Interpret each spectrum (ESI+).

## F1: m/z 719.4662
strong (>30%): 621.4858 [C39H66NaO4+] 599.5017 [C37H68NaO4+] 622.4891 600.5080
medium (5-30%): 719.4614 [C39H69NaO8P+ precursor] 120.9389 583.4645 163.9852 457.2298 623.4929 681.4544 601.5060 123.0915 561.4868 619.4698 337.2665 439.2120 325.2010 [C18H29O5+]
Annotation?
Tentative composition C39H69NaO8P+. Estimated probability 0.51. RT = 6.3 min

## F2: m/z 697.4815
strong (>30%): 561.4853 [C36H65O4+] 599.5018 [C39H67O4+]
medium (5-30%): 600.5096 [C39H68O4+•] 263.2199 337.2584 562.4924 109.0730 225.2042 95.0563 123.0913
weak (<5%): 597.4961 135.0903 137.1070 601.5061 622.0362 121.0756 176.0409 262.2001
Best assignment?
Likely the lipid PA 36:4 (C39H69O8P, [M+H]+). Estimated probability 0.74. RT = 6.3 min

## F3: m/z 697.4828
strong (>30%): 561.4868 [C36H65O4+] 599.5019 [C39H67O4+] 600.5070
medium (5-30%): 337.2635 263.2205 [C14H31O4+] 601.5065 123.0905 225.2042 95.0554 597.4821 81.0377 306.2675 338.2670
weak (<5%): 109.0747 119.0591 264.2267 562.4940 137.1078
Best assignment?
Likely the lipid PA 36:4 (C39H69O8P, [M+H]+). Estimated probability 0.73. RT = 6.3 min

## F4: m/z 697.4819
strong (>30%): 599.5027 [C39H67O4+] 561.4882 [C36H65O4+] 600.5084 [C39H68O4+•]
medium (5-30%): 337.2677 263.2231 [C14H31O4+] 95.0561 109.0736 601.5112 161.1076 154.9862 133.0745 264.2228 245.2084 163.1272 597.4830 137.1064 225.2079 151.1259
Identity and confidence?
C39H70O8P+; most likely C39H69O8P as [M+H]+. No structure assigned. Likely class: Glycerophospholipids. Estimated probability 0.88. RT = 6.3 min

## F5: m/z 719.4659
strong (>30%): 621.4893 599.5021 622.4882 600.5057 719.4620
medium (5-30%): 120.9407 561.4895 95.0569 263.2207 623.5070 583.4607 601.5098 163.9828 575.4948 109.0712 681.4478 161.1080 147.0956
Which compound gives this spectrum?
Tentative composition C39H69NaO8P+. RT = 6.4 min

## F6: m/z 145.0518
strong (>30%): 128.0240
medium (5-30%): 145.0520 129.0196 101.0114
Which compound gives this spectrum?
C7H5N4+; most likely C7H4N4 as [M+H]+. No structure assigned. A better scan would help confirm this. Estimated probability 0.71. RT = 6.5 min

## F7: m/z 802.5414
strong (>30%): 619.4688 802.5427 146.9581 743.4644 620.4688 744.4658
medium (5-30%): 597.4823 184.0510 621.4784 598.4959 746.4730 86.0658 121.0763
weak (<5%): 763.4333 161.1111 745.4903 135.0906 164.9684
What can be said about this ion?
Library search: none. No formula scored well. Neutral losses: C3H9N to 743.4644. By mass alone: 121.0763 C7H9N2+. RT = 6.2 min

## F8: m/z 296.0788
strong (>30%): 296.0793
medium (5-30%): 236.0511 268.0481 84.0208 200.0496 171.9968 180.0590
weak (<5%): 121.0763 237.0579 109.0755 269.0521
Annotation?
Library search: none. No formula scored well. By mass alone: 121.0763 C7H9N2+, 109.0755 C6H9N2+. RT = 2.0 min

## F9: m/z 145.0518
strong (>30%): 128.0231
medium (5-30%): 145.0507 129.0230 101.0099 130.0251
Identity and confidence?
Composition C7H5N4+; not identified further. A better scan would help confirm this. RT = 6.7 min

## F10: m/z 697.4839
strong (>30%): 561.4855 [C36H65O4+] 599.5014 [C39H67O4+]
medium (5-30%): 600.5117 [C39H68O4+•] 263.2226 [C14H31O4+] 337.2653 121.0754 95.0575 81.0389 123.0903 245.2084 601.5109 562.4848 597.4794 137.1106
weak (<5%): 109.0708 147.0940 154.9870 175.1269
What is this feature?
Likely the lipid PA 36:4 (C39H69O8P, [M+H]+). Estimated probability 0.74. RT = 6.3 min

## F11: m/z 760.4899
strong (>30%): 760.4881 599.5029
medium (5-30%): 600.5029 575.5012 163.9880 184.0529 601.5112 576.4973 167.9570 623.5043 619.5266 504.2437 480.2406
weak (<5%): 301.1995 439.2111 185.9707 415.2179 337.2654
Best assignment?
Tentative composition C41H72NNaO8P+. This ion alone may not settle the call. Estimated probability 0.68. RT = 6.8 min

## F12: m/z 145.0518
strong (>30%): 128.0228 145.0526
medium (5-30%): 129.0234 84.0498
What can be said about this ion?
Tentative composition C7H5N4+. A better scan would help confirm this. RT = 6.6 min

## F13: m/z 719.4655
strong (>30%): 621.4857 [C39H66NaO4+] 599.5033 [C37H68NaO4+] 719.4678 [C39H69NaO8P+ precursor] 600.5020 622.4905
medium (5-30%): 163.9867 120.9397 601.5098 681.4503 263.2218 [C14H31O4+] 561.4866 583.4669 623.4907 123.0899 575.4965 439.2097 619.4631 121.0695
Which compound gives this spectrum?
Tentative composition C39H69NaO8P+. Estimated probability 0.51. RT = 6.3 min

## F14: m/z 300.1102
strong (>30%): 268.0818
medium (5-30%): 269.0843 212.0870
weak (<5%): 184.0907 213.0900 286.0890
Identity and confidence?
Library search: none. No formula scored well. RT = 4.2 min

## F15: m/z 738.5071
strong (>30%): 163.9858 599.5027 [C37H68NaO4+] 597.4857 738.5045 [C39H74NNaO8P+ precursor] 575.5002 600.5077 120.9402 461.1971
medium (5-30%): 598.4853 696.4633 695.4598 [C37H69NaO8P+] 576.5015 736.6088 601.5211 615.4899 [C37H69NaO3P+] 263.2219 [C14H31O4+] 462.2033 697.4871
Identity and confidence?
Composition C39H74NNaO8P+; not identified further. Likely class: Glycerophospholipids. This ion alone may not settle the call. Estimated probability 0.93. RT = 6.8 min

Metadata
Instrument: impact HD
Sample: run type: pooled QC
Study: Mount Pisgah Mushrooms 2019 Samples
Keywords: Mushrooms, Mount Pisgah
Repository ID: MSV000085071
